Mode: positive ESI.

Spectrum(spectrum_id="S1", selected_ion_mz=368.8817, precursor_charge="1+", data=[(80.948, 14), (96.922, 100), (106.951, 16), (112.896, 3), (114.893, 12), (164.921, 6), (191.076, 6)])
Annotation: Likely inorganic or metal-containing ion. (p = 0.65). tR 36 s.

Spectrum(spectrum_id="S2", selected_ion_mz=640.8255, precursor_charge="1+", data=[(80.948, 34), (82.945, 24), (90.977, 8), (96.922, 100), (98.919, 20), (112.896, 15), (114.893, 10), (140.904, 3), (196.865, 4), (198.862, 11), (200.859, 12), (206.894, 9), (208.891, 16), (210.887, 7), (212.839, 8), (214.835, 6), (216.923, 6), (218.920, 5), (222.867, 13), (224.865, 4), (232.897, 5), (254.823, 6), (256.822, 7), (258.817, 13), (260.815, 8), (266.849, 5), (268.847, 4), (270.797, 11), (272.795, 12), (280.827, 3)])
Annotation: Likely inorganic or metal-containing ion. (p = 0.65). tR 36 s.

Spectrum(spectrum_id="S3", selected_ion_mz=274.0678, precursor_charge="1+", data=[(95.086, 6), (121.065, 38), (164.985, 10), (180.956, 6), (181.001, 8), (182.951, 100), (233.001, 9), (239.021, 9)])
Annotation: Composition C9H17KNO6+; not identified further. Another ion of the same compound would help confirm this. Some main peaks are unassigned, so the spectrum may be mixed. tR 53 s.

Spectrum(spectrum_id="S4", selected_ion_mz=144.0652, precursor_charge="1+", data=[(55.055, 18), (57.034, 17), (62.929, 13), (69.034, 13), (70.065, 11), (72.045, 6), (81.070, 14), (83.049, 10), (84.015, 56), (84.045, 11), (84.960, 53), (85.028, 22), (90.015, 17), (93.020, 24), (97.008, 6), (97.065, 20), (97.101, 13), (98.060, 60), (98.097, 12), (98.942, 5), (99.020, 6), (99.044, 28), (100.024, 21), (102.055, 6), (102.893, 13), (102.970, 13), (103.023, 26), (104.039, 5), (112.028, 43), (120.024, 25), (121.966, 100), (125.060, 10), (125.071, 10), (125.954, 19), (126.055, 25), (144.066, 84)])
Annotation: Best ion formula, uncertain: C6H10NO3+. A better scan would help confirm this. tR 71 s.

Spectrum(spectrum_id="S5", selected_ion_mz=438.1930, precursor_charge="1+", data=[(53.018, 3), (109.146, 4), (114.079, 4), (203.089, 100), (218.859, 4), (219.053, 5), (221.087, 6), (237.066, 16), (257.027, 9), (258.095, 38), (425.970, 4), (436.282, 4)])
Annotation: Tentative formulas, best first: C22H32NO6S+ 0.29. tR 94 s.

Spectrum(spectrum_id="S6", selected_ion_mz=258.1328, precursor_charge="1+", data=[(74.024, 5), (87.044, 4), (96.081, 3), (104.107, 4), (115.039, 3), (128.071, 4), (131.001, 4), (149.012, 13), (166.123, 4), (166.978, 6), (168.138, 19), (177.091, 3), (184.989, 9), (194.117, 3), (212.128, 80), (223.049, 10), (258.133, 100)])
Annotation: Likely formula C12H19NO5 ([M+H]+, ion C12H20NO5+). Likely class: Carboxylic acids and derivatives. (p = 0.83). tR 133 s.
Assigned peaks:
  74.024: C2H4NO2+
  87.044: C4H7O2+
  96.081: C6H10N+
  104.107: C5H14NO+
  128.071: C6H10NO2+
  166.123: C10H16NO+
  168.138: C10H18NO+
  194.117: C11H16NO2+
  212.128: C11H18NO3+
  258.133: C12H20NO5+ (precursor)

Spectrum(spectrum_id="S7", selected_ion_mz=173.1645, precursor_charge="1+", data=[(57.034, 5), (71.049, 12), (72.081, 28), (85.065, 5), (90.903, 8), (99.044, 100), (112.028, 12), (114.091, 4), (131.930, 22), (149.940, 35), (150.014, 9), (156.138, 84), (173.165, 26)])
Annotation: Likely formula C9H20N2O ([M+H]+, ion C9H21N2O+). Some main peaks are unassigned, so the spectrum may be mixed. tR 149 s.

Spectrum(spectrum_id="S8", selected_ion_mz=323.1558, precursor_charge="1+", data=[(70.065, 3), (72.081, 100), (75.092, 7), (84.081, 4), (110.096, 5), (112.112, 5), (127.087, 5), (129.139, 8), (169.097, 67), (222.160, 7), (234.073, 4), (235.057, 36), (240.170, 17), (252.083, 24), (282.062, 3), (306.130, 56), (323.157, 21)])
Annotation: Best ion formula, uncertain: C12H27N4O2S2+. (p = 0.53). tR 152 s.
Assigned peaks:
  72.081: C4H10N+
  75.092: C3H11N2+
  84.081: C5H10N+
  110.096: C7H12N+
  112.112: C7H14N+
  127.087: C6H11N2O+
  129.139: C7H17N2+
  169.097: C8H13N2O2+
  222.160: C12H20N3O+
  234.073: C8H16N3OS2+
  235.057: C8H15N2O2S2+
  240.170: C12H22N3O2+
  252.083: C8H18N3O2S2+
  306.130: C12H24N3O2S2+
  323.157: C12H27N4O2S2+ (precursor)

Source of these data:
Source: Felis chaus
Mass spectrometer: Q Exactive
Material: feces
Extract: 50% methanol
Method: LC-MS/MS, Q Exactive, DDA
Project: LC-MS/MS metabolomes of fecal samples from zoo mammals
